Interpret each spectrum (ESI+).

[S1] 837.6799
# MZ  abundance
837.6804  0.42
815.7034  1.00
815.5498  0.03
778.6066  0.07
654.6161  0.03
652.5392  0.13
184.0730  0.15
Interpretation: Best ion formula, uncertain: C47H95N2NaO6P+. Some main peaks are unassigned, so the spectrum may be mixed. RT 492 s.

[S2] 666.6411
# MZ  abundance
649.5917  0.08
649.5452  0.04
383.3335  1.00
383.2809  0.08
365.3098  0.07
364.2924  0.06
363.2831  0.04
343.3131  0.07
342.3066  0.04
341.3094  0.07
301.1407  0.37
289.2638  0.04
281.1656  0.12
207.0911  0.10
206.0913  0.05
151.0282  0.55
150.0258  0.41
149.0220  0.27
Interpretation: Reads as inorganic or metal-containing ion. A better scan would help confirm this. RT 493 s.

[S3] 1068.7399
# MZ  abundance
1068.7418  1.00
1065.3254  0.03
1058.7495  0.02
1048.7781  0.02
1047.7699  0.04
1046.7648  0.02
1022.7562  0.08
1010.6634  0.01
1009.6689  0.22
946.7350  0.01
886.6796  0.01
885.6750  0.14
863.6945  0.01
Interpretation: C64H104NNaO8P+; most likely C64H104NO8P as [M+Na]+. No structure assigned. RT 494 s.
Assigned peaks: 1068.7418 = C64H104NNaO8P+ (precursor); 1010.6634 = C60H94NNaO8P+ (loss of C4H10); 1009.6689 = C61H95NaO8P+ (loss of C3H9N)

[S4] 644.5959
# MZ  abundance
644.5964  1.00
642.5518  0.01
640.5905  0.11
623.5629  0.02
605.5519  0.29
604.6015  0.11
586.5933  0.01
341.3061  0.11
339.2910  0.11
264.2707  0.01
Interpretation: Best ion formula, uncertain: C40H79NNaO3+. RT 506 s.

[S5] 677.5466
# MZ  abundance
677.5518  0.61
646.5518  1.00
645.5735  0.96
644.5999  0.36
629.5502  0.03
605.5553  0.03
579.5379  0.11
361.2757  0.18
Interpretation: Reads as inorganic or metal-containing ion. A better scan would help confirm this. RT 507 s.

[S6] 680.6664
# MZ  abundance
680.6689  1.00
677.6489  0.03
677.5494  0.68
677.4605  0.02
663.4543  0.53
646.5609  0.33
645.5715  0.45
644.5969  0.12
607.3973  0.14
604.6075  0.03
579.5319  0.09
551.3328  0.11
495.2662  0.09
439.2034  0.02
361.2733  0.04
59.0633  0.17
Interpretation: Reads as inorganic or metal-containing ion. A better scan would help confirm this. RT 507 s.

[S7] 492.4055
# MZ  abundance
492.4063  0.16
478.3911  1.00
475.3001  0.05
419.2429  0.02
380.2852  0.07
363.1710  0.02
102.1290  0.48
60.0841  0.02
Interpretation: Best ion formula, uncertain: C30H54NO4+. RT 509 s.
Assigned peaks: 492.4063 = C30H54NO4+ (precursor); 478.3911 = C29H52NO4+ (loss of CH2); 102.1290 = C6H16N+

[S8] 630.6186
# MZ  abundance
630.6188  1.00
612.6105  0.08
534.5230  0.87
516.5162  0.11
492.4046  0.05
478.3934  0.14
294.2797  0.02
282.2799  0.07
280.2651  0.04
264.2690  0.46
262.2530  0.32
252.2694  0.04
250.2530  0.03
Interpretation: Best ion formula, uncertain: C42H80NO2+. RT 510 s.
Assigned peaks: 630.6188 = C42H80NO2+ (precursor); 612.6105 = C42H78NO+ (loss of H2O); 534.5230 = C35H68NO2+ (loss of C7H12); 516.5162 = C35H66NO+; 282.2799 = C18H36NO+; 280.2651 = C18H34NO+; 264.2690 = C18H34N+; 262.2530 = C18H32N+; 252.2694 = C17H34N+

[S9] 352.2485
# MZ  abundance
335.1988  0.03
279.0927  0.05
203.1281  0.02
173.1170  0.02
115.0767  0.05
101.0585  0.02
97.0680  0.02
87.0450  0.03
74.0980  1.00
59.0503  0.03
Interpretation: Best ion formula, uncertain: C20H34NO4+. The call may need more than this one scan. RT 511 s.

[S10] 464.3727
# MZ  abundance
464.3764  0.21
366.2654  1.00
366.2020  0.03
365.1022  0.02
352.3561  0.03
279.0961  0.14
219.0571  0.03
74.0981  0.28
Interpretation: Best ion formula, uncertain: C28H50NO4+. A better scan would help confirm this. RT 512 s.
Assigned peaks: 464.3764 = C28H50NO4+ (precursor); 366.2654 = C21H36NO4+ (loss of C7H14)

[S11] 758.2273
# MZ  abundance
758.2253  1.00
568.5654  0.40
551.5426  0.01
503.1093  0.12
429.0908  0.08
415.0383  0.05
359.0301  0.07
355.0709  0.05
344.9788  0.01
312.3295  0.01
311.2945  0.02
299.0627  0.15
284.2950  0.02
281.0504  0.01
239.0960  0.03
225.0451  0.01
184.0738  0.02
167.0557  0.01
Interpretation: Reads as siloxane background ion. A better scan would help confirm this. RT 514 s.

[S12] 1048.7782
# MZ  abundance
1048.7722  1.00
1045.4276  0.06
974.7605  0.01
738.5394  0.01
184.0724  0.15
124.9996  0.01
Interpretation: Best ion formula, uncertain: C64H107NO8P+. RT 517 s.
Assigned peaks: 1048.7722 = C64H107NO8P+ (precursor); 184.0724 = C9H12O4+•; 124.9996 = C2H6O4P+

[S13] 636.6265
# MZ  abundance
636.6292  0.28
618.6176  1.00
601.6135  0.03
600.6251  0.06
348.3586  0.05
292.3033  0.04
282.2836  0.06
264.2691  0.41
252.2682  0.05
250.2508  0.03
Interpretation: A weak lead: Cer 41:1;O2, C41H81NO3, [M+H]+. RT 518 s.
Assigned peaks: 636.6292 = C41H82NO3+ (precursor); 618.6176 = C41H80NO2+ (loss of H2O); 264.2691 = C18H34N+; 252.2682 = C17H34N+

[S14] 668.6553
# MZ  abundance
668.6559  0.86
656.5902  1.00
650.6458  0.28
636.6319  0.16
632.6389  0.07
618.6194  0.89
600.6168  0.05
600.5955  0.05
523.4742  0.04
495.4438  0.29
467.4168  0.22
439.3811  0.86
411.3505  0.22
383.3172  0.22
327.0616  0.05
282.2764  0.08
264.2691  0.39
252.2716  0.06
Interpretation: Best ion formula, uncertain: C42H86NO4+. Some main peaks are unassigned, so the spectrum may be mixed. RT 519 s.

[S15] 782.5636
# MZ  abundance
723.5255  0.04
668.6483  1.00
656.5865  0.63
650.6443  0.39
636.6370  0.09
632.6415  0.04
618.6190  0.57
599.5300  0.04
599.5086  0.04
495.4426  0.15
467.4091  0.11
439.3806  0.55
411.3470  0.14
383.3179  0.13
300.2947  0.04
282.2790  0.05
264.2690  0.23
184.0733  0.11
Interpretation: Best ion formula, uncertain: C42H82NNaO8P+. This ion alone may not settle the call. RT 519 s.
Assigned peaks: 439.3806 = C27H51O4+; 383.3179 = C23H43O4+; 282.2790 = C18H36NO+; 264.2690 = C18H34N+

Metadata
Organism or sample type: Mus musculus
Sample metadata: material: retinal tissue; sex: female; time: 1 year old; method: QTOF positive mode
Data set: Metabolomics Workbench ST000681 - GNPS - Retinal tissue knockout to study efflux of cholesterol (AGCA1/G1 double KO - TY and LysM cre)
